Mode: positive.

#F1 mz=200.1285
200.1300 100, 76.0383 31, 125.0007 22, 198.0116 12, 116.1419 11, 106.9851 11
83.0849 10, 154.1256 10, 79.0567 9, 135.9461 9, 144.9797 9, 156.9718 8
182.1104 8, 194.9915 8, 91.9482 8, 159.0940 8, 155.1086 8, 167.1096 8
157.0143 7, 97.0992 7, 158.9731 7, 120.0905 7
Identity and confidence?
The ion is C10H18NO3+. RT 4.7 min.

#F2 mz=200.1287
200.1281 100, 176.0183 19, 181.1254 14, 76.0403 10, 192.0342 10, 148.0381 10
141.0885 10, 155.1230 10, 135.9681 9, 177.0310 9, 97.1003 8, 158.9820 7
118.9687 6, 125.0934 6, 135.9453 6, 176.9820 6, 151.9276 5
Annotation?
The ion is C10H18NO3+. This scan alone may not settle the call. RT 4.7 min.

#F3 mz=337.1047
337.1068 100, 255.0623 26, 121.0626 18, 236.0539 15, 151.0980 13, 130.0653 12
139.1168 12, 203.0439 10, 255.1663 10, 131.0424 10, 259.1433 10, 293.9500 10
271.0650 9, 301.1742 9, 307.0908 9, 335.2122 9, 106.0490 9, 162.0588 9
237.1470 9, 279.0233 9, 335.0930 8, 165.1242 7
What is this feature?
Formula: undetermined. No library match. RT 4.7 min.

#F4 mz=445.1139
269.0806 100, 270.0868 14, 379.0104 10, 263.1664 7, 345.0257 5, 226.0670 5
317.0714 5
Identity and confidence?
Mass differences fit C6H8O6 to 269.0806. Fragments: 345.0257 C16H9O9+, 269.0806 C16H13O4+. Best ion formula, uncertain: C22H21O10+. RT 4.7 min.
Structure candidates for C22H20O10 [M+H]+, most likely first: Formononetin 7-O-glucuronide, COc1ccc(-c2coc3cc(OC4OC(C(=O)O)C(O)C(O)C4O)ccc3c2=O)cc1 (19%); COc1ccc2c(=O)c(-c3ccc(OC4OC(C(=O)O)C(O)C(O)C4O)cc3)coc2c1 (in silico) (3%); something else (78%)

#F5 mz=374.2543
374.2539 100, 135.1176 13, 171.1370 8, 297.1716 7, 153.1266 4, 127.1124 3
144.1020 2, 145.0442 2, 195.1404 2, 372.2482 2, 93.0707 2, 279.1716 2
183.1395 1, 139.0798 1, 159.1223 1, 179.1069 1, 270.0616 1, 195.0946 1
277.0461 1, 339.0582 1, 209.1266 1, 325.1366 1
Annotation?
Tentative formulas, best first: C19H36NO6+ (score 0.59, explains 57%). If C19H36NO6+: assigned ions: 297.1716 C16H25O5+, 171.1370 C10H19O2+, 135.1176 C10H15+. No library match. RT 4.8 min.

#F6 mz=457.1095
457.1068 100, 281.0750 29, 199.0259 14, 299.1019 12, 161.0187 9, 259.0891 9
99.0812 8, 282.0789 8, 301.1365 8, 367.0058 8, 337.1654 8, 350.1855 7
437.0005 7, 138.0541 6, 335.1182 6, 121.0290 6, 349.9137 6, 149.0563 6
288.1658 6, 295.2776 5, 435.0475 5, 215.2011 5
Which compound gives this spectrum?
Mass differences fit C6H8O6 to 281.0750. Formula: undetermined. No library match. RT 4.8 min.

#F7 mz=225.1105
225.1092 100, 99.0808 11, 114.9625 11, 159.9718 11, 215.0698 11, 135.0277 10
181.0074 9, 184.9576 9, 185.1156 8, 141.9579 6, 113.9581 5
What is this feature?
The ion is C10H18NaO4+. This ion alone may not settle the call. RT 4.8 min.

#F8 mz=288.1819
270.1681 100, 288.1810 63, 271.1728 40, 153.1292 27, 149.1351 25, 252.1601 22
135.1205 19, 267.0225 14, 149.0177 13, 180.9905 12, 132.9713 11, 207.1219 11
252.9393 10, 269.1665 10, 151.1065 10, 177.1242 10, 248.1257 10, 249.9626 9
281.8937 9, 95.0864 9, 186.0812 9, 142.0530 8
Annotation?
Mass differences fit 2 H2O to 252.1601. Main product ions: 252.1601 C14H22NO3+, 207.1219 C9H19O5+, 95.0864 C7H11+. Best ion formula, uncertain: C14H26NO5+. RT 5.0 min.

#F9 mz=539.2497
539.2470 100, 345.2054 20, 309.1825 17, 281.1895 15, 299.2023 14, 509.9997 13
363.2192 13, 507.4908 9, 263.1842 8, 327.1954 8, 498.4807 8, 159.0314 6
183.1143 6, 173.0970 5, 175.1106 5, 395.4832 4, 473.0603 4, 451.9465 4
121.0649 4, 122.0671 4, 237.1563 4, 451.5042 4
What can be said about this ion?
Mass differences fit C6H8O6 to 363.2192. Assigned ions: 363.2192 C21H31O5+, 345.2054 C21H29O4+, 299.2023 C20H27O2+, 281.1895 C20H25O+. C27H39O11+; most likely C27H38O11 as [M+H]+. No structure assigned. RT 5.0 min.

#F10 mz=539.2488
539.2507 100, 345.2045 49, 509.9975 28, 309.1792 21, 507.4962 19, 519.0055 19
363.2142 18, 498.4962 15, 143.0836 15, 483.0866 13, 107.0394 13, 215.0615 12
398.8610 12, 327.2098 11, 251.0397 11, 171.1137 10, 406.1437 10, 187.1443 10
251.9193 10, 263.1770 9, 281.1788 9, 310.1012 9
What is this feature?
Mass differences fit C6H8O6 to 363.2142. Best ion formula, uncertain: C27H39O11+. This scan alone may not settle the call. RT 5.1 min.

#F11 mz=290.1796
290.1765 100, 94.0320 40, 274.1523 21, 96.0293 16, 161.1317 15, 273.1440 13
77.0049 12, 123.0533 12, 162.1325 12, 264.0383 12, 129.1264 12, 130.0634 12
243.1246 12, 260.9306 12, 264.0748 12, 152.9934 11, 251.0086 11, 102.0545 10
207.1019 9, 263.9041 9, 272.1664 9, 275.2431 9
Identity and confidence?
Formula: undetermined. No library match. RT 5.2 min.

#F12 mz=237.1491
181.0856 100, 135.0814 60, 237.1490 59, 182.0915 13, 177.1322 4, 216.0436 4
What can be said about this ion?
Mass differences fit C4H8 to 181.0856. Best ion formula, uncertain: C14H21O3+. This scan alone may not settle the call. RT 5.2 min.

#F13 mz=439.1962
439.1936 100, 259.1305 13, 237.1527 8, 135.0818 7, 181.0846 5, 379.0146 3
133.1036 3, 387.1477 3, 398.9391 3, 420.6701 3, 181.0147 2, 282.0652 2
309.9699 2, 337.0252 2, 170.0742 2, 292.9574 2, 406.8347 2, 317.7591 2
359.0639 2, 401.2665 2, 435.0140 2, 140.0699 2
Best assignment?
Mass differences fit C6H12O6 to 259.1305. Best ion formula, uncertain: C20H32NaO9+. This scan alone may not settle the call. RT 5.2 min.

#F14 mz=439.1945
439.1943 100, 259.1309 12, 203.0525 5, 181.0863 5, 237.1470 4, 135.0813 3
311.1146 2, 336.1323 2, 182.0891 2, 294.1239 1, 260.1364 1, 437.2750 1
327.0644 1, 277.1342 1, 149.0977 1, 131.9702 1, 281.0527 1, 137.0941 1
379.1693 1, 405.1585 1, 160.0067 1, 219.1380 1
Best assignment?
Mass differences fit C6H12O6 to 259.1309. Main product ions: 259.1309 C14H20NaO3+, 203.0525 C6H12NaO6+. Best ion formula, uncertain: C20H32NaO9+. RT 5.3 min.

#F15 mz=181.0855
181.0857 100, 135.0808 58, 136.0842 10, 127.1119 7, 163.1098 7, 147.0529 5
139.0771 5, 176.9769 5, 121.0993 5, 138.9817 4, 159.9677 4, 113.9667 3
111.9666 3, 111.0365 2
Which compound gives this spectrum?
Mass differences fit CH2O2 to 135.0808. C10H13O3+; most likely C10H12O3 as [M+H]+. No structure assigned. This scan alone may not settle the call. RT 5.3 min.

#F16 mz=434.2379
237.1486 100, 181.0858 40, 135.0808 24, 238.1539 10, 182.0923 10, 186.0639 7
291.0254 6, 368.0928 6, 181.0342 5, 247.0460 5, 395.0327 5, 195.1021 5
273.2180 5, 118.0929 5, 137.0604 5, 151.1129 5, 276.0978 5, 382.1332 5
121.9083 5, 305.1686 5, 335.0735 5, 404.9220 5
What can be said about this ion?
Best ion formula, uncertain: C20H36NO9+. This scan alone may not settle the call. RT 5.3 min.

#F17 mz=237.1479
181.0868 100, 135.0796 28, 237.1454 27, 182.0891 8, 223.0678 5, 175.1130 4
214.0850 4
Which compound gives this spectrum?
Best ion formula, uncertain: C14H21O3+. This scan alone may not settle the call. RT 5.3 min.

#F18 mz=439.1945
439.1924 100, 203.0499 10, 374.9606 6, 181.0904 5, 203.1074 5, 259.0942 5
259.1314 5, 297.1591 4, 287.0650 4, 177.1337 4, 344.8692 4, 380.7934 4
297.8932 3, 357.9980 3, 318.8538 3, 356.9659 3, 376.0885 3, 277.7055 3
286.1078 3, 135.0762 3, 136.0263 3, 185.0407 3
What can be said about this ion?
Mass differences fit C6H12O6 to 259.1314. Best ion formula, uncertain: C20H32NaO9+. This scan alone may not settle the call. RT 5.3 min.

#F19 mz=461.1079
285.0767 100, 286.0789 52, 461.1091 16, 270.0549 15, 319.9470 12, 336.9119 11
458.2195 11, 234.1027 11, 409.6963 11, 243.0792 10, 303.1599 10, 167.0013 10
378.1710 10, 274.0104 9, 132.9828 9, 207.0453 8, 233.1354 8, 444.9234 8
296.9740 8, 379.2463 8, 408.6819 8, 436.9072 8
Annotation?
Mass differences fit C6H8O6 to 285.0767. Peaks explained: 285.0767 C16H13O5+, 243.0792 C18H11O+. C22H21O11+; most likely C22H20O11 as [M+H]+. No structure assigned. RT 5.3 min.

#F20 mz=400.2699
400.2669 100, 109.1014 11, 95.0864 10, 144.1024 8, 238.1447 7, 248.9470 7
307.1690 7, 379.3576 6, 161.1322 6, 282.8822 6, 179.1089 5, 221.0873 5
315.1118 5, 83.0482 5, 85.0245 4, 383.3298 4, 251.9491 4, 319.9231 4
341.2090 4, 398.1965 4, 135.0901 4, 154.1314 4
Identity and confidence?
Fragment formulas: 238.1447 C13H20NO3+, 161.1322 C12H17+, 144.1024 C7H14NO2+, 109.1014 C8H13+, 95.0864 C7H11+, 83.0482 C5H7O+. Best ion formula, uncertain: C21H38NO6+. RT 5.3 min.

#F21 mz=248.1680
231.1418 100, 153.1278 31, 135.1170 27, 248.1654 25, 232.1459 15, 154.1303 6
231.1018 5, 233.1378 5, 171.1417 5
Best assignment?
Mass differences fit NH3 to 231.1418. Best ion formula, uncertain: C12H26NO2S+. This ion alone may not settle the call. RT 5.4 min.

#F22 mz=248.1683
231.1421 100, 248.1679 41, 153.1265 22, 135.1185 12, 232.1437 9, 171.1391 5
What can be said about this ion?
Mass differences fit NH3 to 231.1421. Main product ions: 231.1421 C12H23O2S+, 171.1391 C10H19O2+, 153.1265 C10H17O+. Best ion formula, uncertain: C12H26NO2S+. RT 5.4 min.

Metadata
MS platform: maXis
Preparation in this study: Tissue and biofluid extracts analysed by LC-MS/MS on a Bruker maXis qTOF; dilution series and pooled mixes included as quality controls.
Sample metadata: run type: pooled QC
Data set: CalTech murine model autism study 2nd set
